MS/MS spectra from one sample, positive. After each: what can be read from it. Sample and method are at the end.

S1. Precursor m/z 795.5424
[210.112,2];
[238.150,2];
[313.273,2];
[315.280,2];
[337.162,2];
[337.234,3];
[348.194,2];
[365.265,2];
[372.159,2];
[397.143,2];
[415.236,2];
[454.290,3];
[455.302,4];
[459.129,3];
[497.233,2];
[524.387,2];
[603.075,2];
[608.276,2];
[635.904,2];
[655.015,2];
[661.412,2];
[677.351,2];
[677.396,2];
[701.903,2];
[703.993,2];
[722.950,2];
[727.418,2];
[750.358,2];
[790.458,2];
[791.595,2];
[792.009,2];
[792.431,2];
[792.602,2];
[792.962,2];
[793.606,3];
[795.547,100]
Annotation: Ion formula probably C39H80NaO14+. Another ion of the same compound would help confirm this. RT = 5.8 min

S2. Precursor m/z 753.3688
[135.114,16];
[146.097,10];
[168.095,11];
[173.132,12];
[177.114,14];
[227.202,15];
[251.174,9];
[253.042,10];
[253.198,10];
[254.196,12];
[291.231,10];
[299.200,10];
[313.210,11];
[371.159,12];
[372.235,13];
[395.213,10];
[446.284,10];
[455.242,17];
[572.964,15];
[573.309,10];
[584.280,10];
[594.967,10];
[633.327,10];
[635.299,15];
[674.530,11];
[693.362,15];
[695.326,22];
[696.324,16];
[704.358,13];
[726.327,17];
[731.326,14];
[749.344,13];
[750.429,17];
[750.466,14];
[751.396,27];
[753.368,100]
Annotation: Ion formula probably C36H58NaO15+. A better scan would help confirm this. RT = 5.8 min

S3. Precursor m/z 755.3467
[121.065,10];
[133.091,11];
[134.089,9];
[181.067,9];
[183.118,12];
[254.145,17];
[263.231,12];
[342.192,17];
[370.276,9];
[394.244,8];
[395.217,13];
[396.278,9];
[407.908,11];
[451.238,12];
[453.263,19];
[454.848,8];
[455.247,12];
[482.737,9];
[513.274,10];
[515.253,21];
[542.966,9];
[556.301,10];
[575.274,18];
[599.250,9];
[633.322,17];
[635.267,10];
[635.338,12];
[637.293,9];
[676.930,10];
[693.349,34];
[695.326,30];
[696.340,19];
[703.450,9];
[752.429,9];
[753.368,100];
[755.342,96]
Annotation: Ion formula probably C35H56NaO16+. Another ion of the same compound would help confirm this. RT = 5.8 min

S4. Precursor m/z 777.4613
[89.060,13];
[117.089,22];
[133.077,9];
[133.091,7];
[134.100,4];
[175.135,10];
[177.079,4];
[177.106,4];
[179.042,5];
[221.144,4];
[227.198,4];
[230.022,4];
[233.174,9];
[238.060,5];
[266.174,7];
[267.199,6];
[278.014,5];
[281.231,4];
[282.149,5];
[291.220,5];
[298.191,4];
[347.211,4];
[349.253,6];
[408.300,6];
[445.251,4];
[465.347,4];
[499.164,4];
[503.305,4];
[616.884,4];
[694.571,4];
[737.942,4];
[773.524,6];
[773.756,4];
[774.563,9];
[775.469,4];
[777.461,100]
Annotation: Ion formula probably C37H70NaO15+. Another ion of the same compound would help confirm this. RT = 5.8 min

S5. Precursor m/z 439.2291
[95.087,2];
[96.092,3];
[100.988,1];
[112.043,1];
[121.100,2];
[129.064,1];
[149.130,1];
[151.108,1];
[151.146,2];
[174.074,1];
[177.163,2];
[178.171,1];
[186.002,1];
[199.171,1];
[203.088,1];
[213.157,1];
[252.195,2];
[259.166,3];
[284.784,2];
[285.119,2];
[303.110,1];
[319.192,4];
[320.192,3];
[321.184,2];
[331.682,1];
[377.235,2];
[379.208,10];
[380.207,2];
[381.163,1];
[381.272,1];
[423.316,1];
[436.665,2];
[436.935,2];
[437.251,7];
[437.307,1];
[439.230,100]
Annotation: Ion formula probably C21H36NaO8+. A better scan would help confirm this. RT = 5.7 min

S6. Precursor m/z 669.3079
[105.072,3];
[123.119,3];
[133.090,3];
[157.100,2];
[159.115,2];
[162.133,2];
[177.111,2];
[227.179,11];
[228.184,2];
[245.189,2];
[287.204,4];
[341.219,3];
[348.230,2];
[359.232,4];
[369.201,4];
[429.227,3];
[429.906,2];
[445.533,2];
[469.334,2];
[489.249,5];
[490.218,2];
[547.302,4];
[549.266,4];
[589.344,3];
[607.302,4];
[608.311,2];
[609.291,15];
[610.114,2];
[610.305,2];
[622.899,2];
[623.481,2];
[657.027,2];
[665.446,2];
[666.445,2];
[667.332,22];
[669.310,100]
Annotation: Ion formula probably C31H50NaO14+. A better scan would help confirm this. RT = 5.7 min

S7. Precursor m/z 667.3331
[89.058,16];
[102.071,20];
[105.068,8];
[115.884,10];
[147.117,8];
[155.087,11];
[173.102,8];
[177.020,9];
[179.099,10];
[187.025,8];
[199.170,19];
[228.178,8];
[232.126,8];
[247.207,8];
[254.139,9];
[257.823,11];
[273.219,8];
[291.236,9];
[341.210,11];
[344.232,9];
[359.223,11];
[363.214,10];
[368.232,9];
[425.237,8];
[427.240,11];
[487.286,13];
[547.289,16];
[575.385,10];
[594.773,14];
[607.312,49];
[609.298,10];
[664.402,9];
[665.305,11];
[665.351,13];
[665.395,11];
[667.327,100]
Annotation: Ion formula probably C32H52NaO13+. A better scan would help confirm this. RT = 5.7 min

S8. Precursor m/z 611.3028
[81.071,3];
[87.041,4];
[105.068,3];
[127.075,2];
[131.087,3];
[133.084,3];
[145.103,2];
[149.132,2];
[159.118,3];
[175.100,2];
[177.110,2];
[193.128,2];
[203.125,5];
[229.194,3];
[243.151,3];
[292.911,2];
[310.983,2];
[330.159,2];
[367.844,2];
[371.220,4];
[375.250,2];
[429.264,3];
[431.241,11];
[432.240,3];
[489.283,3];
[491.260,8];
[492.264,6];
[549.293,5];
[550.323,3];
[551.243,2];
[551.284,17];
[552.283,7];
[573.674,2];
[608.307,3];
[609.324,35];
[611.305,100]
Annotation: Ion formula probably C29H48NaO12+. A better scan would help confirm this. RT = 5.9 min

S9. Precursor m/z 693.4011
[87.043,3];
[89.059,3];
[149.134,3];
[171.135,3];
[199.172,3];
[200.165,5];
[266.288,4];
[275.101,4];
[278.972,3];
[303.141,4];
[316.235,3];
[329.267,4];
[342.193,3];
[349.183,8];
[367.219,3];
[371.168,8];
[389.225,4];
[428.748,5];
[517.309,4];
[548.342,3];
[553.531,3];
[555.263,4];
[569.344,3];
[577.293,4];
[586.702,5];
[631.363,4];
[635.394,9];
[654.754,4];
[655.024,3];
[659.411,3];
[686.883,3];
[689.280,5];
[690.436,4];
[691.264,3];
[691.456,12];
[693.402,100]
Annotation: Ion formula probably C32H62NaO14+. Another ion of the same compound would help confirm this. RT = 5.7 min

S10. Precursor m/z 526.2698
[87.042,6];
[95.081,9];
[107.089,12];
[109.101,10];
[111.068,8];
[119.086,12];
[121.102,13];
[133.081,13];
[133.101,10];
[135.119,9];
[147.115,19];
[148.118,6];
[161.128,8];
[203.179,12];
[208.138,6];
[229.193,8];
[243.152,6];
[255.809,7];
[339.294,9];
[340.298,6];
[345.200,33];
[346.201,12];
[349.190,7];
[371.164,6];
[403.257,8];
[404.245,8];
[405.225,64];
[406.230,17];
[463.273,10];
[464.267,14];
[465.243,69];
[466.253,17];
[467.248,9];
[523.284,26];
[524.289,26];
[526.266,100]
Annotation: Low-mass fragments fit 133.101 C10H13+, 121.102 C9H13+, 119.086 C9H11+, 109.101 C8H13+. RT = 5.8 min

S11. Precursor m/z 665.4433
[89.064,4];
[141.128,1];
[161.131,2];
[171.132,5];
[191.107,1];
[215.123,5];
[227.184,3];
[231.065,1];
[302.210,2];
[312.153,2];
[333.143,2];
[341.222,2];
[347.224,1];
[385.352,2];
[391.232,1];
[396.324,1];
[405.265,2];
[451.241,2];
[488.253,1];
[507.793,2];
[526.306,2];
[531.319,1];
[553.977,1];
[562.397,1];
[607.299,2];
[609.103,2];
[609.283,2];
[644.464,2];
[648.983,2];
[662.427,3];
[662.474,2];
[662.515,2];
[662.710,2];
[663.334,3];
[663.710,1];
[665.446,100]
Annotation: Ion formula probably C32H66NaO12+. Another ion of the same compound would help confirm this. RT = 5.9 min

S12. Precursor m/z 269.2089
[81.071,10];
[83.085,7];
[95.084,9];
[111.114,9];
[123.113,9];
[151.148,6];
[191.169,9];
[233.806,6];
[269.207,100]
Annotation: Ion formula probably C14H30NaO3+. A better scan would help confirm this. RT = 5.8 min

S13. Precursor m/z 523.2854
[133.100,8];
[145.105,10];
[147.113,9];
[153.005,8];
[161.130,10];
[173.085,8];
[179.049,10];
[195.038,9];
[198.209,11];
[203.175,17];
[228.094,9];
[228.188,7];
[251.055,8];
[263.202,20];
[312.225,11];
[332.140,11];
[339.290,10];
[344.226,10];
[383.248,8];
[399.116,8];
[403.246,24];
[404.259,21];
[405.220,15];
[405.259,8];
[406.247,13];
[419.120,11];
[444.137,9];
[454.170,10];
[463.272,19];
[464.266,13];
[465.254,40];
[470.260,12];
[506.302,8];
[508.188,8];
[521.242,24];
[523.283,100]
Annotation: Ion formula probably C26H44NaO9+. A better scan would help confirm this. RT = 5.8 min

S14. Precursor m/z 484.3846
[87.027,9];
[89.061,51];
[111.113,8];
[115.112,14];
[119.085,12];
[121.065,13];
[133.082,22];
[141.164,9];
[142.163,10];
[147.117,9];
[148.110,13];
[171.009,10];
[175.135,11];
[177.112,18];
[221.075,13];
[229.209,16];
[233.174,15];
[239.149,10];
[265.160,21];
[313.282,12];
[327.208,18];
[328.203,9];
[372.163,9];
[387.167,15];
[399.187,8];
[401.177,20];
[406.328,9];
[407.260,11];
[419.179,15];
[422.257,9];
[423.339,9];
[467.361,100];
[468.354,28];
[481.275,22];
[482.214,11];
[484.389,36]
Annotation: Ion formula probably C24H54NO8+. A better scan would help confirm this. RT = 5.9 min

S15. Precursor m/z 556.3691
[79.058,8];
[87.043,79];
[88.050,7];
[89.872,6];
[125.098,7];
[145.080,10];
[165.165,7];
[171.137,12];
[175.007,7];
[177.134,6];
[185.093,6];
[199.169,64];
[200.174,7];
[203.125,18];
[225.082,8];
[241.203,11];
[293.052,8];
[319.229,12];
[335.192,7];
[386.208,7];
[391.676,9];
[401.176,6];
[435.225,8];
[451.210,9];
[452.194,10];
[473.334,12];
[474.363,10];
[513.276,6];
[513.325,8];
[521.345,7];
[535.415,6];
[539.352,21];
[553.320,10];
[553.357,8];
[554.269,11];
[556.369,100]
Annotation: Tentatively CCCCCCCCCC(=O)OCCOCCOCCOCCOCCOCCOCCOCC(=O)O (C26H50O11, [M+NH4]+). Likely class: Carboxylic acids and derivatives. A better scan would help confirm this. Estimated probability 0.57. RT = 5.7 min.
Peak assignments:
556.369 precursor
513.325 C24H49O11+ loss of C2H5N
199.169 C12H23O2+
175.007 C2H7O9+
171.137 C10H19O2+
87.043 C4H7O2+
Structure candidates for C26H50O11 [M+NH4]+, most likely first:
CCCCCCCCCC(=O)OCCOCCOCCOCCOCCOCCOCCOCC(=O)O: 57%
other: 43%

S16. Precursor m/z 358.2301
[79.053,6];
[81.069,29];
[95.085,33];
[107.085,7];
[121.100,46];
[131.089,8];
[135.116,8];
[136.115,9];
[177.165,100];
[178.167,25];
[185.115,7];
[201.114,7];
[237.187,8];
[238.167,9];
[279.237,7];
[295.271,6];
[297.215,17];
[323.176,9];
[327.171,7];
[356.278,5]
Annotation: Low-mass fragments fit 135.116 C10H15+, 107.085 C8H11+, 95.085 C7H11+, 81.069 C6H9+. RT = 5.7 min

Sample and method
Sample origin: Homo sapiens
Mass spectrometer: maXis impact HD
Preparation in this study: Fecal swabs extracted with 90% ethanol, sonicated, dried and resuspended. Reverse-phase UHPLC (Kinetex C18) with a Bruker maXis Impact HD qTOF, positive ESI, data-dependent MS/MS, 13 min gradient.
Run details: material: stool (fecal swab); extract: 90% ethanol-water; method: reverse-phase C18 LC-MS, maXis Impact HD qTOF
Dataset: American Gut Phase 1 - Metabolomics
